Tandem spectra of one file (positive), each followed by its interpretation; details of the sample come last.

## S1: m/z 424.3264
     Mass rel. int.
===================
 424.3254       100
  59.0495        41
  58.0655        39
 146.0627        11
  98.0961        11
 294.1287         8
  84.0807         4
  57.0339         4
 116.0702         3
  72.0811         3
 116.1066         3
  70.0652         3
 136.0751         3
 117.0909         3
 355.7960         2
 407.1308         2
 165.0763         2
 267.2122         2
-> Candidate ion formulas, none certain: C21H46NO7+, score 0.60. Assuming C21H46NO7+: peaks explained: 165.0763 C6H13O5+, 117.0909 C6H13O2+, 59.0495 C3H7O+, 57.0339 C3H5O+. Elutes at 3.1 min.

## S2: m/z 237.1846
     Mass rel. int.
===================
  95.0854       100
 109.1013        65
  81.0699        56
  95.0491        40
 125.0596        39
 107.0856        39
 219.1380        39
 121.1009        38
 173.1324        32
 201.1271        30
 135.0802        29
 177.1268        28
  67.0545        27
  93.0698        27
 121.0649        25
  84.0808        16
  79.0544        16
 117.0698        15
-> Fragments with one fitting formula: 135.0802 C9H11O+, 125.0596 C7H9O2+, 121.1009 C9H13+, 121.0649 C8H9O+, 109.1013 C8H13+, 107.0856 C8H11+, 95.0854 C7H11+, 95.0491 C6H7O+, 93.0698 C7H9+, 81.0699 C6H9+, 79.0544 C6H7+, 67.0545 C5H7+. Elutes at 3.2 min.

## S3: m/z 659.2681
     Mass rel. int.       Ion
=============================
 335.1362       100
 615.2806        72 C32H40N4NaO7+ (CO2 lost)
 163.0602        70 C6H11O5+
 329.1459        44
 474.1996        30 C25H29N3NaO5+
 162.0522        12 C7H9NNaO2+
 616.2802        10
 409.7987         6
 336.1407         6
 191.1631         6 C10H23O3+
 309.1208         5 C16H18N2NaO3+
  52.0185         4  C3H2N+
-> Ion formula probably C33H40N4NaO9+. Likely class: Tetrapyrroles and derivatives. Elutes at 3.2 min.

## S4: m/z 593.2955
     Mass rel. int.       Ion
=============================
 452.2172       100 C25H30N3O5+
 311.1376        76 C18H19N2O3+
 164.0705        57 C9H10NO2+
 166.0860        45 C9H12NO2+
 312.1447        35 C15H22NO6+
 140.0707        29 C7H10NO2+
 287.1382        27 C16H19N2O3+
 148.0759        26 C9H10NO+
 313.1544        23 C18H21N2O3+
 307.1636        23 C16H23N2O4+
 453.2207        16
 192.1009         6 C11H14NO2+
  70.0653         5  C4H8N+
 467.9431         4
 261.1240         4 C14H17N2O3+
 314.1564         4
 116.0702         4
 197.2346         3
-> C32H41N4O7+; most likely C32H40N4O7 as [M+H]+. No structure assigned. Likely class: Tetrapyrroles and derivatives. Elutes at 3.2 min.

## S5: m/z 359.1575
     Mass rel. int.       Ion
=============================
 359.1574       100 precursor
 204.0629        50 C9H11NNaO3+
 206.0419        10 C8H9NNaO4+
 146.0571         4 C7H9NNaO+
 221.0659         4
 327.1299         4 C16H20N2NaO4+ (CH4O lost)
 205.0665         2
 220.0579         2
 254.0697         2
 203.0549         2
  86.0963         2
-> Ion formula probably C17H24N2NaO5+. Elutes at 3.2 min.

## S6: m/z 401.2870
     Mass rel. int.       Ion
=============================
 401.2871       100 precursor
  84.0808         3 C5H10N+
  70.0654         3  C4H8N+
  86.0963         2 C5H12N+
 383.2013         2
  72.0808         2 C4H10N+
 260.0895         2
 337.0793         2
 285.8085         2
 130.0851         1
  79.0546         1   C6H7+
 184.1727         1
  50.9457         1
  53.8955         1
-> Ion formula probably C18H37N6O4+. This spectrum alone may not be enough to confirm it. Elutes at 3.2 min.

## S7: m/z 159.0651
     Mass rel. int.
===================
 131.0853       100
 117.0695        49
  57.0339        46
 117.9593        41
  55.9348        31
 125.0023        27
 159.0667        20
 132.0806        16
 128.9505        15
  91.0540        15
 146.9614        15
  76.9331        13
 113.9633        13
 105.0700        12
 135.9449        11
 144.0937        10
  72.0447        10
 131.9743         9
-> Ion formula probably C7H11O4+. A better scan would help confirm this. Elutes at 3.2 min.

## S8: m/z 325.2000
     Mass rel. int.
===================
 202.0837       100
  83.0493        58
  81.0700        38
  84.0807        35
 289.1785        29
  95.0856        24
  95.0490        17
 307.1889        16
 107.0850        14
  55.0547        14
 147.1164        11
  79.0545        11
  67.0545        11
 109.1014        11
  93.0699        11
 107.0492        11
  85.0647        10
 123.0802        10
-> Mass differences fit H2O to 307.1889, 2 H2O to 289.1785. Fragments with one fitting formula: 147.1164 C11H15+, 123.0802 C8H11O+, 109.1014 C8H13+, 107.0850 C8H11+, 107.0492 C7H7O+, 95.0856 C7H11+, 95.0490 C6H7O+, 93.0699 C7H9+, 85.0647 C5H9O+, 84.0807 C5H10N+, 83.0493 C5H7O+, 81.0700 C6H9+, 79.0545 C6H7+, 67.0545 C5H7+, 55.0547 C4H7+. Elutes at 3.2 min.

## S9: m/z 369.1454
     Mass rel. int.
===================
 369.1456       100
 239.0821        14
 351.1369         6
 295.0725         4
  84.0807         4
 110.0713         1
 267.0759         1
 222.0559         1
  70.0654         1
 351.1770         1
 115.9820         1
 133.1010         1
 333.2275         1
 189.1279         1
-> Fragments with one fitting formula: 133.1010 C10H13+, 110.0713 C5H8N3+, 84.0807 C5H10N+, 70.0654 C4H8N+. Elutes at 3.2 min.

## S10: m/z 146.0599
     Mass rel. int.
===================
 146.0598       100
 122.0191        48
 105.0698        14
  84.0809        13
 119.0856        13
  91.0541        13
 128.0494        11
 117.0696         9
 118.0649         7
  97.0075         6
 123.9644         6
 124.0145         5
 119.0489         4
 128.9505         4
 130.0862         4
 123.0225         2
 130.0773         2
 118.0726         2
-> Composition C9H8NO+; not identified further. Elutes at 3.2 min.

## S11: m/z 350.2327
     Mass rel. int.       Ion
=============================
 350.2337       100 precursor
  84.0809        23 C5H10N+
 288.1941        11
 304.2001        11
 190.1221         5 C12H16NO+
  86.0964         4 C5H12N+
 289.1776         4
 113.0165         4
 130.0859         3 C6H12NO2+
 331.1900         3
 222.1856         3 C14H24NO+
 162.0907         3 C10H12NO+
  91.0537         3   C7H7+
 333.2065         3 C20H29O4+ (NH3 lost)
 246.9463         2
  81.0698         2   C6H9+
 195.8908         2
 168.0676         2
-> Ion formula probably C20H32NO4+. Elutes at 3.2 min.

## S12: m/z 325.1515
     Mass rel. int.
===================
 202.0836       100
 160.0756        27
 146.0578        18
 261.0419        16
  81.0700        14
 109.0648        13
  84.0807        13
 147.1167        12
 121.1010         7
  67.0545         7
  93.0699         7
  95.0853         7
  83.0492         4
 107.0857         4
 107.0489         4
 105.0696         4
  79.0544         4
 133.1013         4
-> Fragments with one fitting formula: 147.1167 C11H15+, 121.1010 C9H13+, 109.0648 C7H9O+, 95.0853 C7H11+, 93.0699 C7H9+, 84.0807 C5H10N+, 81.0700 C6H9+, 67.0545 C5H7+. Elutes at 3.2 min.

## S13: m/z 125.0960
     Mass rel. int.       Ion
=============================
 125.0960       100 precursor
  84.9597        96
  55.0547        71 C4H7+ (C4H6O lost)
  81.0700        37 C6H9+ (C2H4O lost)
  97.1011        36 C7H13+ (CO lost)
  79.0543        24 C6H7+ (C2H6O lost)
  69.0701        19 C5H9+ (C3H4O lost)
 107.0854        18 C8H11+ (H2O lost)
 102.9702        15
  67.0545        15 C5H7+ (C3H6O lost)
  55.0183        13 C3H3O+ (C5H10 lost)
  83.0492        12 C5H7O+ (C3H6 lost)
  83.0855         9 C6H11+ (C2H2O lost)
  69.0338         7 C4H5O+ (C4H8 lost)
  71.9521         6
  56.9652         6
 120.9807         5
  57.0339         3
-> C8H13O+; most likely C8H12O as [M+H]+. No structure assigned. Elutes at 3.2 min.

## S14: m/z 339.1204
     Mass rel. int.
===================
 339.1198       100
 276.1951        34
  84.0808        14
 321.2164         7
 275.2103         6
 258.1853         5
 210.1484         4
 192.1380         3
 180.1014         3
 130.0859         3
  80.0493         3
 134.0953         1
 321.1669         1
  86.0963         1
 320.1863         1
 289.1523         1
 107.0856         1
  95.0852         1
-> Fragments with one fitting formula: 84.0808 C5H10N+, 80.0493 C5H6N+. Elutes at 3.3 min.

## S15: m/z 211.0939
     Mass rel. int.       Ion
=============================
  81.0336       100  C5H5O+
  83.0856        57  C6H11+
 193.1222        57
  83.0491        44  C5H7O+
  95.0492        41  C6H7O+
  81.0699        34   C6H9+
  91.0541        34   C7H7+
 175.1117        32
 105.0699        30   C8H9+
 178.0464        30
 211.0942        29 precursor
 119.0853        26 C9H11+ (H5NaO4 lost)
  67.0546        25   C5H7+
 157.1012        21
 131.0853        21
 147.1167        21
  55.0546        21   C4H7+
  79.0543        20   C6H7+
-> Ion formula probably C9H16NaO4+. Elutes at 3.3 min.
Structure candidates for C9H16O4 [M+Na]+, most likely first: Azelaic acid, O=C(O)CCCCCCCC(=O)O: 0.27; Suberic acid monomethyl ester, COC(=O)CCCCCCC(=O)O: 0.04; none of these: 0.69

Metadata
Organism: Mus musculus
Mass spectrometer: Q Exactive
Preparation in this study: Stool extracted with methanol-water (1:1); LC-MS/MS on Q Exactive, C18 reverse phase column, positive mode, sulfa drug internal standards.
This injection: latitude and longitude as deposited: 42.06 N, 87.67 W; time: surgery; sleep: ad libitum; method: C18 reverse phase, positive mode, Q Exactive; treatment: BBS (control); material: stool; extract: methanol-water (1:1); strain: C57BL/6N
Dataset: ONR Primary - Stool
Keywords: sleep, GNPS, ONR, Stool, Metabolomics
Accession: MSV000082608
